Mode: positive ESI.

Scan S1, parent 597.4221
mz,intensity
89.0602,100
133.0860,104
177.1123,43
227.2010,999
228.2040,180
[M+H]+ of C30H60O11; probably CCCCCCCCCCCC(=O)OCCOCCOCCOCCOCCOCCOCCOCCOCCO or a near isomer. Likely class: Fatty Acyls. Eluted at 5.0 min.
Possible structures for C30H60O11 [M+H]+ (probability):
- 70% CCCCCCCCCCCC(=O)OCCOCCOCCOCCOCCOCCOCCOCCOCCO
- 30% other
Fragment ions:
- 227.2010 C14H27O2+
- 177.1123 C8H17O4+
- 133.0860 C6H13O3+
- 89.0602 C4H9O2+

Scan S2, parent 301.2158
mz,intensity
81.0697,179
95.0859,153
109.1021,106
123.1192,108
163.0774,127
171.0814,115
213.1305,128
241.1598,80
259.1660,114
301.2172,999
Ion formula C20H29O2+; adduct and structure open. Eluted at 4.9 min.

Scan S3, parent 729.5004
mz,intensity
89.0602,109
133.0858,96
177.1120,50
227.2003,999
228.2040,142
[M+H]+ of C36H72O14; probably CCCCCCCCCCCC(=O)OCCOCCOCCOCCOCCOCCOCCOCCOCCOCCOCCOCCO or a near isomer. Likely class: Fatty Acyls. Eluted at 4.9 min.
Possible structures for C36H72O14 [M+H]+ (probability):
- 74% CCCCCCCCCCCC(=O)OCCOCCOCCOCCOCCOCCOCCOCCOCCOCCOCCOCCO
- 26% other
Fragment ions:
- 227.2003 C14H27O2+
- 177.1120 C8H17O4+
- 133.0858 C6H13O3+
- 89.0602 C4H9O2+

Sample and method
Source: Homo sapiens
Mass spectrometer: maXis
Study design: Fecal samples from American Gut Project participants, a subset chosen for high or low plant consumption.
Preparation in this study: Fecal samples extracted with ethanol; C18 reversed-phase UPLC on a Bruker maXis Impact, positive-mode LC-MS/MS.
Material: feces
Method: C18 RP-UPLC, Bruker maXis Impact, positive mode
Extract: ethanol
Data set: AGP high/low plant consumption subset
MassIVE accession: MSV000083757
